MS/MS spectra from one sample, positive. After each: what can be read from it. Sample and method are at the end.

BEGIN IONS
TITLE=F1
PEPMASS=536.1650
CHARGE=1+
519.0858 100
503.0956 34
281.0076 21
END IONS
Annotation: Reads as siloxane background ion. A better scan would help confirm this. tR 23.3 min.

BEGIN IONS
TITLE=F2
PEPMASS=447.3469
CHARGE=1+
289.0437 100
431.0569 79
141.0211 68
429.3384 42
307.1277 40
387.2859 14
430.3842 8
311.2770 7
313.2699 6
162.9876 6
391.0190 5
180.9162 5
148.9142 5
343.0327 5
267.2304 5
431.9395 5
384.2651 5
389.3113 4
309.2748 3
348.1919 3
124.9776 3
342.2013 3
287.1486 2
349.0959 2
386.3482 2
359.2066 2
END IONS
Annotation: Tentative composition C28H47O4+. Much of the strong signal is not assigned to this ion. tR 23.3 min.

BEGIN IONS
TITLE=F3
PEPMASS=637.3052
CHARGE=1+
581.2430 100 C29H43O8P2+ (loss of C4H8)
525.1801 94 C25H35O8P2+
393.0870 71 C15H23O8P2+
337.0241 66 C11H15O8P2+
469.1178 26 C21H27O8P2+
147.1171 13 C11H15+
184.0733 12 C9H12O4+•
239.0470 10 C11H12O4P+
295.1101 4 C15H20O4P+
189.1637 3
637.3038 3 C33H51O8P2+ (precursor)
427.2848 2
END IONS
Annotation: Tentative composition C33H51O8P2+. tR 23.5 min.
Possible structures for C33H50O8P2 [M+H]+ (probability): CC(C)(C)c1ccc(OP2(=O)OCC3(CO2)COP(=O)(Oc2ccc(C(C)(C)C)cc2C(C)(C)C)OC3)c(C(C)(C)C)c1 0.28; not listed 0.72

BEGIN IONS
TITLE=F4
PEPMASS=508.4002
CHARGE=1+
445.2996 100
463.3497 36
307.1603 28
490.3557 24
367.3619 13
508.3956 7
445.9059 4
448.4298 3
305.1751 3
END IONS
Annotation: Tentative composition C30H54NO5+. A better scan would help confirm this. Much of the strong signal is not assigned to this ion. tR 23.5 min.

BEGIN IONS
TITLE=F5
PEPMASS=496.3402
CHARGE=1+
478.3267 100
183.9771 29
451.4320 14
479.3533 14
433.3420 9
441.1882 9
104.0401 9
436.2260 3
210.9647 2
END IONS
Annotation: Composition C24H51NO7P+; not identified further. A better scan would help confirm this. tR 23.6 min.

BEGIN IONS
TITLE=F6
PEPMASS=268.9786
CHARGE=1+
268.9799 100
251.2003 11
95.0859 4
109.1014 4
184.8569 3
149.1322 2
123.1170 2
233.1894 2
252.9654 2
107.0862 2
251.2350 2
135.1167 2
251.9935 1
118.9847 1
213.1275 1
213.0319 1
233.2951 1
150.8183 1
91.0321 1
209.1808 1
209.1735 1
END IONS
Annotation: Not annotated. tR 23.7 min.

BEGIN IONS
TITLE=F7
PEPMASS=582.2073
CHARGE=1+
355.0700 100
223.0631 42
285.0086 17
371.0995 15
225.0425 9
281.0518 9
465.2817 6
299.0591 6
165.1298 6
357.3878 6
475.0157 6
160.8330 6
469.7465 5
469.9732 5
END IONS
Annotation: Reads as siloxane background ion. tR 23.7 min.

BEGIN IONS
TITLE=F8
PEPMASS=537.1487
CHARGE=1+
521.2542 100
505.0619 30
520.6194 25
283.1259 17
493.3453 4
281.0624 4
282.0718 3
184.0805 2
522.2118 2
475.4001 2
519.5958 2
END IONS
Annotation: Reads as siloxane background ion. A better scan would help confirm this. tR 23.8 min.

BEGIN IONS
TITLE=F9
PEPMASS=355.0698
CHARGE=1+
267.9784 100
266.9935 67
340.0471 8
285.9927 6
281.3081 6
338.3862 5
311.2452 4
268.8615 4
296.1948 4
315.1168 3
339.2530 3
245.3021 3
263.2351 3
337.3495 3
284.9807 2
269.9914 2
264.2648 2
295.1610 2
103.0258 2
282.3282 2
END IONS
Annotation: Reads as siloxane background ion. A better scan would help confirm this. tR 23.9 min.

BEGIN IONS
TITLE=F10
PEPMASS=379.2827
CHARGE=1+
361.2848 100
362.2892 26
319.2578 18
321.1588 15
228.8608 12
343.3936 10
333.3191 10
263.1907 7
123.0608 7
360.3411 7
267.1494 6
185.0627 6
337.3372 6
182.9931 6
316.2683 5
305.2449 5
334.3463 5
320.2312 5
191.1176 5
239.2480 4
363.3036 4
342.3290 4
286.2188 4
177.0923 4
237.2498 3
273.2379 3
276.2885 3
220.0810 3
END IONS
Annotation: Tentative composition C21H40NaO4+. This ion alone may not settle the call. tR 24.0 min.

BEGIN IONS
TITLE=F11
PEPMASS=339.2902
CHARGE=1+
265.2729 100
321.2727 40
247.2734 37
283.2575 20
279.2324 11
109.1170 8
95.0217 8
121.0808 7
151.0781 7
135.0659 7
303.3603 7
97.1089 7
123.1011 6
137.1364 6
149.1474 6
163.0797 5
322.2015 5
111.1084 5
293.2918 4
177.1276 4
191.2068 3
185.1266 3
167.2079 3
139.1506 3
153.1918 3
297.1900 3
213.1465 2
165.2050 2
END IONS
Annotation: Composition C21H39O3+; not identified further. A better scan would help confirm this. tR 24.0 min.

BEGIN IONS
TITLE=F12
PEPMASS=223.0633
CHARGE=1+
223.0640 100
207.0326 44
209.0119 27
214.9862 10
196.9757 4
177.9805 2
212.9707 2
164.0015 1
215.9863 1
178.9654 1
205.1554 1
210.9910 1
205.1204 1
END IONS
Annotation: Reads as siloxane background ion. tR 24.0 min.

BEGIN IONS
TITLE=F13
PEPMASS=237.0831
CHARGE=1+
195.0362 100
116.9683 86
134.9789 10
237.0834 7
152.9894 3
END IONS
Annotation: Probably not a sample metabolite as such: calcium adduct ion, CaC8H21O3S+. tR 24.1 min.

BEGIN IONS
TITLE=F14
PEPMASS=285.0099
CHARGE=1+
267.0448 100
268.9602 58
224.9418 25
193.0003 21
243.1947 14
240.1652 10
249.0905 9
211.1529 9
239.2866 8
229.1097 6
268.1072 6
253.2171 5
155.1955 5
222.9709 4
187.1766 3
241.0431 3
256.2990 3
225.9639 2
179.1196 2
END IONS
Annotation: Reads as inorganic or metal-containing ion. A better scan would help confirm this. tR 24.2 min.

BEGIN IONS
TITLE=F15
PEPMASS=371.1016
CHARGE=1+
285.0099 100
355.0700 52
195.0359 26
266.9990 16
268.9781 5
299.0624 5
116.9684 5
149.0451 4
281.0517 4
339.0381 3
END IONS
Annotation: Reads as siloxane background ion. tR 24.2 min.

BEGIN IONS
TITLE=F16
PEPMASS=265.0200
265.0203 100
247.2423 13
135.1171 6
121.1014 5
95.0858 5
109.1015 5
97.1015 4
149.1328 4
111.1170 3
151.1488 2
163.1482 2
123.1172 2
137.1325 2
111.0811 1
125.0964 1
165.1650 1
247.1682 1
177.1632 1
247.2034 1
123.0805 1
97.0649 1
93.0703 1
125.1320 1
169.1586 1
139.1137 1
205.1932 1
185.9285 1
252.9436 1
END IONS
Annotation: Unassigned. tR 24.3 min.

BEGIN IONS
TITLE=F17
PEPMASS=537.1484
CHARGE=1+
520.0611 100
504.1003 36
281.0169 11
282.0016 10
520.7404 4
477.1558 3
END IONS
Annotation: Reads as siloxane background ion. A better scan would help confirm this. tR 24.3 min.

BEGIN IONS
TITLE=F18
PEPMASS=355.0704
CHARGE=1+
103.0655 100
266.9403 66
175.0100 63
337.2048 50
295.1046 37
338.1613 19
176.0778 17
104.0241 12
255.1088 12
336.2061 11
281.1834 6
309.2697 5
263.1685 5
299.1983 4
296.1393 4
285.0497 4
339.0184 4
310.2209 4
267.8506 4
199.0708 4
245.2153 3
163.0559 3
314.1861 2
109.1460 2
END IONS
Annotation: Reads as siloxane background ion. A better scan would help confirm this. tR 24.5 min.

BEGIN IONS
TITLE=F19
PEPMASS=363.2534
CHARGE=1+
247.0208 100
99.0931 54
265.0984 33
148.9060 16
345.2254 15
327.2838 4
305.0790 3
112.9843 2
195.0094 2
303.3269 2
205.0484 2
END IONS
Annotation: Composition C22H35O4+; not identified further. A better scan would help confirm this. Much of the strong signal is not assigned to this ion. tR 24.7 min.

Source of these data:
Organism: Mus musculus
MS platform: LTQ Orbitrap Velos
Time: 4 days
Method: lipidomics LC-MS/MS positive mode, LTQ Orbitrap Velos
Material: lung
Data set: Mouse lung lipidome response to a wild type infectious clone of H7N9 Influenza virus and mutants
